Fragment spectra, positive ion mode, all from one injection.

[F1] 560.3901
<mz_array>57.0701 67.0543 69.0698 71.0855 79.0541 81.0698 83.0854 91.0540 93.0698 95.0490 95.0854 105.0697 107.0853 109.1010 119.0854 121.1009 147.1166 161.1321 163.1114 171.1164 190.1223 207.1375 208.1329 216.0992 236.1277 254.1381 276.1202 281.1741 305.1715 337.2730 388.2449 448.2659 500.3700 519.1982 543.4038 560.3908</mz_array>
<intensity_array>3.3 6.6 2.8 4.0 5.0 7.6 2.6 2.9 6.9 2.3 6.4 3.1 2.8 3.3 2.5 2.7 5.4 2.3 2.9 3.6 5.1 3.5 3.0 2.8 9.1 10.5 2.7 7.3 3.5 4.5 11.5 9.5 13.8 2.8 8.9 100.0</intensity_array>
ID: C31H55NNaO6+; most likely C31H55NO6 as [M+Na]+. No structure assigned. This scan alone may not settle the call. Confidence 0.76. RT 9.2 min.
Peak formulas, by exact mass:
- 57.0701 = C4H9+
- 67.0543 = C5H7+
- 69.0698 = C5H9+
- 71.0855 = C5H11+
- 79.0541 = C6H7+
- 81.0698 = C6H9+
- 83.0854 = C6H11+
- 91.0540 = C7H7+
- 93.0698 = C7H9+
- 95.0490 = C6H7O+
- 95.0854 = C7H11+
- 105.0697 = C8H9+
- 107.0853 = C8H11+
- 109.1010 = C8H13+
- 119.0854 = C9H11+
- 121.1009 = C9H13+
- 147.1166 = C11H15+
- 161.1321 = C12H17+
- 163.1114 = C11H15O+
- 171.1164 = C13H15+
- 190.1223 = C12H16NO+
- 207.1375 = C13H19O2+
- 208.1329 = C12H18NO2+
- 216.0992 = C11H15NNaO2+
- 236.1277 = C13H18NO3+
- 254.1381 = C13H20NO4+
- 276.1202 = C13H19NNaO4+
- 281.1741 = C16H25O4+
- 305.1715 = C16H26NaO4+
- 337.2730 = C21H37O3+
- 388.2449 = C21H35NNaO4+ (loss of C10H20O2)
- 448.2659 = C23H39NNaO6+ (loss of C8H16)
- 500.3700 = C29H51NNaO4+ (loss of C2H4O2)
- 560.3908 = C31H55NNaO6+ precursor

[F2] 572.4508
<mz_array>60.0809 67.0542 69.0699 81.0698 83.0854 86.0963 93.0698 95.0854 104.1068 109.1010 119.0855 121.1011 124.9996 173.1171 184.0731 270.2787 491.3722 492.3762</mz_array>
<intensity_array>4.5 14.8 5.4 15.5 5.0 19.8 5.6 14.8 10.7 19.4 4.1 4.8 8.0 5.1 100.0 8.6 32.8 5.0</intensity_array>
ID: Low-mass fragments fit 173.1171 C9H17O3+, 109.1010 C8H13+, 104.1068 C5H14NO+, 95.0854 C7H11+, 93.0698 C7H9+, 86.0963 C5H12N+, 83.0854 C6H11+, 81.0698 C6H9+, 69.0699 C5H9+, 67.0542 C5H7+. RT 9.2 min.

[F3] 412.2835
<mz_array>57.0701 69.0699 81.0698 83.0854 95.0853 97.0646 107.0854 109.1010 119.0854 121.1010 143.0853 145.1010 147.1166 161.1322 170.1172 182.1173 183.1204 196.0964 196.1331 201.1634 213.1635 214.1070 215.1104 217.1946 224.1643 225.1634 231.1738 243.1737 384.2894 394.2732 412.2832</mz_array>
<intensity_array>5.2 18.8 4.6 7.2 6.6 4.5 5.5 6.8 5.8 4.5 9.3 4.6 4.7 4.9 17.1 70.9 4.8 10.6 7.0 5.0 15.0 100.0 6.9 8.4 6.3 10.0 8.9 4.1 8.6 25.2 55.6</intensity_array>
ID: The ion is C26H38NO3+. Likely class: Prenol lipids. Confidence 0.99. RT 9.2 min.
Peak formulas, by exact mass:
- 57.0701 = C4H9+
- 69.0699 = C5H9+
- 81.0698 = C6H9+
- 83.0854 = C6H11+
- 95.0853 = C7H11+
- 97.0646 = C6H9O+
- 107.0854 = C8H11+
- 109.1010 = C8H13+
- 119.0854 = C9H11+
- 121.1010 = C9H13+
- 143.0853 = C11H11+
- 145.1010 = C11H13+
- 147.1166 = C11H15+
- 161.1322 = C12H17+
- 170.1172 = C9H16NO2+
- 182.1173 = C10H16NO2+
- 196.0964 = C10H14NO3+
- 196.1331 = C11H18NO2+
- 201.1634 = C15H21+
- 213.1635 = C16H21+ (loss of C10H17NO3)
- 217.1946 = C16H25+ (loss of C10H13NO3)
- 224.1643 = C13H22NO2+ (loss of C13H16O)
- 225.1634 = C17H21+ (loss of C9H17NO3)
- 231.1738 = C16H23O+ (loss of C10H15NO2)
- 243.1737 = C17H23O+ (loss of C9H15NO2)
- 384.2894 = C25H38NO2+ (loss of CO)
- 394.2732 = C26H36NO2+ (loss of H2O)
- 412.2832 = C26H38NO3+ precursor

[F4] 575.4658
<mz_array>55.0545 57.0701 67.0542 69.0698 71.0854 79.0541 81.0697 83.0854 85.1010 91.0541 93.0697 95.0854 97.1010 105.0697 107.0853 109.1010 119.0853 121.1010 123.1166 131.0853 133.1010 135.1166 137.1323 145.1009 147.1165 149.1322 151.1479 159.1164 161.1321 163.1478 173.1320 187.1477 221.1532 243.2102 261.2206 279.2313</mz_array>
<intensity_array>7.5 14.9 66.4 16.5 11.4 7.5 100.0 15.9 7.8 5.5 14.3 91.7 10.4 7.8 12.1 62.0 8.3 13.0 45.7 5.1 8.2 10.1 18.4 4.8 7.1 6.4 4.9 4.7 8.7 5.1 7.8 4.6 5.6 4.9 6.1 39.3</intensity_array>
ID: Ion formula probably C36H63O5+. Likely class: Glycerolipids. Confidence 0.86. RT 9.2 min.
Peak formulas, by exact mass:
- 55.0545 = C4H7+
- 57.0701 = C4H9+
- 67.0542 = C5H7+
- 69.0698 = C5H9+
- 71.0854 = C5H11+
- 79.0541 = C6H7+
- 81.0697 = C6H9+
- 83.0854 = C6H11+
- 85.1010 = C6H13+
- 91.0541 = C7H7+
- 93.0697 = C7H9+
- 95.0854 = C7H11+
- 97.1010 = C7H13+
- 105.0697 = C8H9+
- 107.0853 = C8H11+
- 109.1010 = C8H13+
- 119.0853 = C9H11+
- 121.1010 = C9H13+
- 123.1166 = C9H15+
- 131.0853 = C10H11+
- 133.1010 = C10H13+
- 135.1166 = C10H15+
- 137.1323 = C10H17+
- 145.1009 = C11H13+
- 147.1165 = C11H15+
- 149.1322 = C11H17+
- 151.1479 = C11H19+
- 159.1164 = C12H15+
- 161.1321 = C12H17+
- 163.1478 = C12H19+
- 173.1320 = C13H17+
- 187.1477 = C14H19+
- 221.1532 = C14H21O2+
- 243.2102 = C18H27+
- 261.2206 = C18H29O+
- 279.2313 = C18H31O2+

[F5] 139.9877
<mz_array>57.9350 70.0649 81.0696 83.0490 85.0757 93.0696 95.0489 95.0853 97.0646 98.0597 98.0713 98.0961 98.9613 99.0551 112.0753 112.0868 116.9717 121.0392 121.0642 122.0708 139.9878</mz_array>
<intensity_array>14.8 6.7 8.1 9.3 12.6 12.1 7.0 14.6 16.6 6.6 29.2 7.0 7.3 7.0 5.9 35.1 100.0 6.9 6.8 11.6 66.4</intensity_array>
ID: Reads as inorganic or metal-containing ion. This scan alone may not settle the call. Confidence 0.78. RT 9.2 min.

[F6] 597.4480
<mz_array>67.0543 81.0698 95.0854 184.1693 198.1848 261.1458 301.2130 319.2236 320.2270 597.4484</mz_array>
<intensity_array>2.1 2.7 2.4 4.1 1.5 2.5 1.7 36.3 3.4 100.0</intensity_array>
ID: Ion formula probably C36H62NaO5+. Confidence 0.66. RT 9.3 min.
Possible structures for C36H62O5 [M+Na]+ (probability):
- 0.09 CCC=CCC=CCC(O)CCCCCCCCC(=O)OC(CC=CCC=CCC)CCCCCCCCC(=O)O
- 0.07 CCCCCC1OC1CC=CCCCCCCCC(=O)OC(=O)CCCCCCCC=CCC1OC1CCCCC (in silico)
- 0.03 CCC=CCCC(O)CC=CCCCCCCCC(=O)OC(CC=CCCCCCCCC(=O)O)CCC=CCC
- 0.81 not listed
Peak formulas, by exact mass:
- 67.0543 = C5H7+
- 81.0698 = C6H9+
- 95.0854 = C7H11+
- 261.1458 = C14H22NaO3+
- 301.2130 = C18H30NaO2+
- 319.2236 = C18H32NaO3+
- 597.4484 = C36H62NaO5+ precursor

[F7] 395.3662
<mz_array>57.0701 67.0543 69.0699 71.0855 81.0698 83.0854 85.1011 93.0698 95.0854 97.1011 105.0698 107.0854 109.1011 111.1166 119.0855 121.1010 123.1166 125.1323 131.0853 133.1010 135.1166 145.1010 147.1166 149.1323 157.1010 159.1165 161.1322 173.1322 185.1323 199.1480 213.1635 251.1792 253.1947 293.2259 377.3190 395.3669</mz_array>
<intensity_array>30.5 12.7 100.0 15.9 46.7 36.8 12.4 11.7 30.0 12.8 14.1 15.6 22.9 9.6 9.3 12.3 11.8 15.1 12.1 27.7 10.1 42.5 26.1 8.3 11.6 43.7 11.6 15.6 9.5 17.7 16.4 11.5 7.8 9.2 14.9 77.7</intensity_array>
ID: C29H47+; most likely C29H50O2 as [M+H-2H2O]+. No structure assigned. Likely class: Steroids and steroid derivatives. Confidence 0.85. RT 9.3 min.
Peak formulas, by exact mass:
- 57.0701 = C4H9+
- 67.0543 = C5H7+
- 69.0699 = C5H9+
- 71.0855 = C5H11+
- 81.0698 = C6H9+
- 83.0854 = C6H11+
- 85.1011 = C6H13+
- 93.0698 = C7H9+
- 95.0854 = C7H11+
- 97.1011 = C7H13+
- 105.0698 = C8H9+
- 107.0854 = C8H11+
- 109.1011 = C8H13+
- 111.1166 = C8H15+
- 119.0855 = C9H11+
- 121.1010 = C9H13+
- 123.1166 = C9H15+
- 125.1323 = C9H17+
- 131.0853 = C10H11+
- 133.1010 = C10H13+
- 135.1166 = C10H15+
- 145.1010 = C11H13+
- 147.1166 = C11H15+
- 149.1323 = C11H17+
- 157.1010 = C12H13+
- 159.1165 = C12H15+
- 161.1322 = C12H17+
- 173.1322 = C13H17+
- 185.1323 = C14H17+
- 199.1480 = C15H19+ (loss of C14H28)
- 213.1635 = C16H21+ (loss of C13H26)
- 253.1947 = C19H25+ (loss of C10H22)
- 395.3669 = C29H47+ precursor

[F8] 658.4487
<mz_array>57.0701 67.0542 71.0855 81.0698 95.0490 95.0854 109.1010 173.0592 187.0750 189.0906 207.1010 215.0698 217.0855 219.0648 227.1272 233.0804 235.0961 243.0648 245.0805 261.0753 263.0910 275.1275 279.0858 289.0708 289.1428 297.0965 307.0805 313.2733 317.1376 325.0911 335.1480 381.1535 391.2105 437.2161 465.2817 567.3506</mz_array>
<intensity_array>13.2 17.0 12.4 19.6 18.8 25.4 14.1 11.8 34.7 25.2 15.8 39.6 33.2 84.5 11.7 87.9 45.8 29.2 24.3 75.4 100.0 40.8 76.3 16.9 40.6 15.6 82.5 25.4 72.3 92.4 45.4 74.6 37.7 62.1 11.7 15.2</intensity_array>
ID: Low-mass fragments fit 109.1010 C8H13+, 95.0854 C7H11+, 95.0490 C6H7O+, 81.0698 C6H9+, 71.0855 C5H11+, 67.0542 C5H7+, 57.0701 C4H9+. RT 9.3 min.

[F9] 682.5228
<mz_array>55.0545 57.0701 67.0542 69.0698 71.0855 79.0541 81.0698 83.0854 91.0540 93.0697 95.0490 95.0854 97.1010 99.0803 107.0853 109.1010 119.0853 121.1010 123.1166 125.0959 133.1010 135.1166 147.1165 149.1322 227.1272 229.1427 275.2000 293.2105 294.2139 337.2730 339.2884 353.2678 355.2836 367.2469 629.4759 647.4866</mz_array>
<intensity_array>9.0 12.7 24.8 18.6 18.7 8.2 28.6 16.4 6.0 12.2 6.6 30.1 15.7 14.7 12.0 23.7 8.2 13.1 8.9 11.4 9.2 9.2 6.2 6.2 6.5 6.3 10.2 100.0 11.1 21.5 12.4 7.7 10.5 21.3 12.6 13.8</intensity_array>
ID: Ion formula probably C39H72NO8+. RT 9.3 min.
Peak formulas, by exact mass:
- 55.0545 = C4H7+
- 57.0701 = C4H9+
- 67.0542 = C5H7+
- 69.0698 = C5H9+
- 71.0855 = C5H11+
- 79.0541 = C6H7+
- 81.0698 = C6H9+
- 83.0854 = C6H11+
- 91.0540 = C7H7+
- 93.0697 = C7H9+
- 95.0490 = C6H7O+
- 95.0854 = C7H11+
- 97.1010 = C7H13+
- 99.0803 = C6H11O+
- 107.0853 = C8H11+
- 109.1010 = C8H13+
- 119.0853 = C9H11+
- 121.1010 = C9H13+
- 123.1166 = C9H15+
- 125.0959 = C8H13O+
- 133.1010 = C10H13+
- 135.1166 = C10H15+
- 147.1165 = C11H15+
- 149.1322 = C11H17+
- 227.1272 = C12H19O4+
- 229.1427 = C12H21O4+
- 275.2000 = C18H27O2+
- 293.2105 = C18H29O3+
- 337.2730 = C21H37O3+
- 339.2884 = C21H39O3+
- 353.2678 = C21H37O4+
- 355.2836 = C21H39O4+
- 367.2469 = C21H35O5+
- 629.4759 = C39H65O6+ (loss of 2 H2O + NH3)
- 647.4866 = C39H67O7+ (loss of H2O + NH3)

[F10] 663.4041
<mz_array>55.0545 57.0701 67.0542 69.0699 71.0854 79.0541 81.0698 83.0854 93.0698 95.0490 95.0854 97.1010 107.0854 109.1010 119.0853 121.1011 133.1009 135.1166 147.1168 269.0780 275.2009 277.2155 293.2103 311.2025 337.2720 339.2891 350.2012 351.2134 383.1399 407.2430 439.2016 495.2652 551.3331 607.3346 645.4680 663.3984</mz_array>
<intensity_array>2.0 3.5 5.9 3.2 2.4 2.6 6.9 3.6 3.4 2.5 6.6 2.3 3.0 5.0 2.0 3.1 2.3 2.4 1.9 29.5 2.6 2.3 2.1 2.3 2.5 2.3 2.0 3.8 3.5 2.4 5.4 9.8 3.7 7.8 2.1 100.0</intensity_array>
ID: Low-mass fragments fit 147.1168 C11H15+, 135.1166 C10H15+, 133.1009 C10H13+, 121.1011 C9H13+, 119.0853 C9H11+, 109.1010 C8H13+, 107.0854 C8H11+, 97.1010 C7H13+, 95.0854 C7H11+, 95.0490 C6H7O+, 93.0698 C7H9+, 83.0854 C6H11+, 81.0698 C6H9+, 79.0541 C6H7+, 71.0854 C5H11+, 69.0699 C5H9+, 67.0542 C5H7+, 57.0701 C4H9+, 55.0545 C4H7+. RT 9.3 min.

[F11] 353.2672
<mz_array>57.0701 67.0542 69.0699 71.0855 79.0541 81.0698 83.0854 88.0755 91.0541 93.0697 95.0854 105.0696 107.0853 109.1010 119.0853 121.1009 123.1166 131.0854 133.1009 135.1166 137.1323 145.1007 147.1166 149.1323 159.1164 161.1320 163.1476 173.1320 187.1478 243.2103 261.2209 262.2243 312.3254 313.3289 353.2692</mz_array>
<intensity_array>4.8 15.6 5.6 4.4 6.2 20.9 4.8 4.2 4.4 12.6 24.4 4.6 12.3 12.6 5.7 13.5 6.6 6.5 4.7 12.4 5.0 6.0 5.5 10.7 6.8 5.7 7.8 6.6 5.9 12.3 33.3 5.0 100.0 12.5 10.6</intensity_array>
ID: The ion is C21H37O4+. Confidence 1.00. RT 9.3 min.
Peak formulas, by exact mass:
- 57.0701 = C4H9+
- 67.0542 = C5H7+
- 69.0699 = C5H9+
- 71.0855 = C5H11+
- 79.0541 = C6H7+
- 81.0698 = C6H9+
- 83.0854 = C6H11+
- 91.0541 = C7H7+
- 93.0697 = C7H9+
- 95.0854 = C7H11+
- 105.0696 = C8H9+
- 107.0853 = C8H11+
- 109.1010 = C8H13+
- 119.0853 = C9H11+
- 121.1009 = C9H13+
- 123.1166 = C9H15+
- 131.0854 = C10H11+
- 133.1009 = C10H13+
- 135.1166 = C10H15+
- 137.1323 = C10H17+
- 145.1007 = C11H13+
- 147.1166 = C11H15+
- 149.1323 = C11H17+
- 159.1164 = C12H15+ (loss of C9H22O4)
- 161.1320 = C12H17+ (loss of C9H20O4)
- 163.1476 = C12H19+ (loss of C9H18O4)
- 173.1320 = C13H17+ (loss of C8H20O4)
- 187.1478 = C14H19+ (loss of C7H18O4)
- 243.2103 = C18H27+ (loss of C3H10O4)
- 261.2209 = C18H29O+ (loss of C3H8O3)
- 353.2692 = C21H37O4+ precursor

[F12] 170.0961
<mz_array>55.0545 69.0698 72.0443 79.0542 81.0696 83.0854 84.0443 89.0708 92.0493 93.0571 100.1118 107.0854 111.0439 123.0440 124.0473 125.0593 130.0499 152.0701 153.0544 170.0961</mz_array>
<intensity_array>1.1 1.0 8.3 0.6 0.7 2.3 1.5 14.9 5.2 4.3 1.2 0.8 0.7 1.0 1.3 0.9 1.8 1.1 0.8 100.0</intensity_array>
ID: The ion is C12H12N+. RT 9.3 min.

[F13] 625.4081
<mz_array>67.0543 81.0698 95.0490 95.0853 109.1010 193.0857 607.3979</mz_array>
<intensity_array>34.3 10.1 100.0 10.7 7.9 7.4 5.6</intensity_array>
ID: Ion formula probably C38H57O7+. Confidence 0.65. RT 9.4 min.
Peak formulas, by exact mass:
- 67.0543 = C5H7+
- 81.0698 = C6H9+
- 95.0490 = C6H7O+
- 95.0853 = C7H11+
- 109.1010 = C8H13+
- 193.0857 = C11H13O3+
- 607.3979 = C38H55O6+ (loss of H2O)

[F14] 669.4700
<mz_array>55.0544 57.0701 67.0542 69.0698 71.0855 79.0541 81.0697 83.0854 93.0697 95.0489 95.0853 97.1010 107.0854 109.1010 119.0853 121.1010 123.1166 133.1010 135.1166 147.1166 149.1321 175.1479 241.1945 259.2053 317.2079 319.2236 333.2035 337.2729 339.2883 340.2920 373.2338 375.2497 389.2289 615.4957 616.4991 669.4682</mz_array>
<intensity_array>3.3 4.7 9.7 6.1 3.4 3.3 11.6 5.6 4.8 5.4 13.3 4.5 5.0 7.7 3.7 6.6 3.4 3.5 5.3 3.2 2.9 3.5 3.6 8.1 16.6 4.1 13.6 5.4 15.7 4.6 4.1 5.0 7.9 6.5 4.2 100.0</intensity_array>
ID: Ion formula probably C39H66NaO7+. Another ion of the same compound would help confirm this. Confidence 0.73. RT 9.4 min.
Peak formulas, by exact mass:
- 55.0544 = C4H7+
- 57.0701 = C4H9+
- 67.0542 = C5H7+
- 69.0698 = C5H9+
- 71.0855 = C5H11+
- 79.0541 = C6H7+
- 81.0697 = C6H9+
- 83.0854 = C6H11+
- 93.0697 = C7H9+
- 95.0489 = C6H7O+
- 95.0853 = C7H11+
- 97.1010 = C7H13+
- 107.0854 = C8H11+
- 109.1010 = C8H13+
- 119.0853 = C9H11+
- 121.1010 = C9H13+
- 123.1166 = C9H15+
- 133.1010 = C10H13+
- 135.1166 = C10H15+
- 147.1166 = C11H15+
- 149.1321 = C11H17+
- 175.1479 = C13H19+
- 241.1945 = C18H25+
- 259.2053 = C18H27O+
- 317.2079 = C18H30NaO3+
- 319.2236 = C18H32NaO3+
- 333.2035 = C18H30NaO4+
- 337.2729 = C21H37O3+
- 339.2883 = C21H39O3+
- 373.2338 = C21H34NaO4+
- 375.2497 = C21H36NaO4+
- 389.2289 = C21H34NaO5+
- 669.4682 = C39H66NaO7+ precursor

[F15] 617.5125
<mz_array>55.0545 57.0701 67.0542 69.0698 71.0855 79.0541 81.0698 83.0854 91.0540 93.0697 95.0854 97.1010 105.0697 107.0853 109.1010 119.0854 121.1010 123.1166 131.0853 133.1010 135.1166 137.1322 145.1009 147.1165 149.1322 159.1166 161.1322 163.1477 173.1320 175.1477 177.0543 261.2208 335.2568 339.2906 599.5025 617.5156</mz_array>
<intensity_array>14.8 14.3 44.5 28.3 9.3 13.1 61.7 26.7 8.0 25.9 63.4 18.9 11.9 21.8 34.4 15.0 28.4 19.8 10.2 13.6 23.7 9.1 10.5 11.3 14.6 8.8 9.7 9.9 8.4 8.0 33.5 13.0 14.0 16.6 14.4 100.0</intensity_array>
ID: Ion formula probably C39H69O5+. Confidence 0.70. RT 9.4 min.
Peak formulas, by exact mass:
- 55.0545 = C4H7+
- 57.0701 = C4H9+
- 67.0542 = C5H7+
- 69.0698 = C5H9+
- 71.0855 = C5H11+
- 79.0541 = C6H7+
- 81.0698 = C6H9+
- 83.0854 = C6H11+
- 91.0540 = C7H7+
- 93.0697 = C7H9+
- 95.0854 = C7H11+
- 97.1010 = C7H13+
- 105.0697 = C8H9+
- 107.0853 = C8H11+
- 109.1010 = C8H13+
- 119.0854 = C9H11+
- 121.1010 = C9H13+
- 123.1166 = C9H15+
- 131.0853 = C10H11+
- 133.1010 = C10H13+
- 135.1166 = C10H15+
- 137.1322 = C10H17+
- 145.1009 = C11H13+
- 147.1165 = C11H15+
- 149.1322 = C11H17+
- 159.1166 = C12H15+
- 161.1322 = C12H17+
- 163.1477 = C12H19+
- 173.1320 = C13H17+
- 175.1477 = C13H19+
- 177.0543 = C10H9O3+
- 261.2208 = C18H29O+
- 335.2568 = C21H35O3+
- 599.5025 = C39H67O4+ (loss of H2O)
- 617.5156 = C39H69O5+ precursor

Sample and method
Organism listed for the study: Alternaria
Instrument: Q Exactive
Study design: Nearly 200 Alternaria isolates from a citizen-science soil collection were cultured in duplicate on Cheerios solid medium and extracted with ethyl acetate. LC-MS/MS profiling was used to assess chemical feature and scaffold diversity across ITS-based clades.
Extract: ethyl acetate
Time: 3 weeks
Material: fungal culture extract
Method: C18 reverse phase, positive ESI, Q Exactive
Project: Chemical and Genetic Fungal Diversity
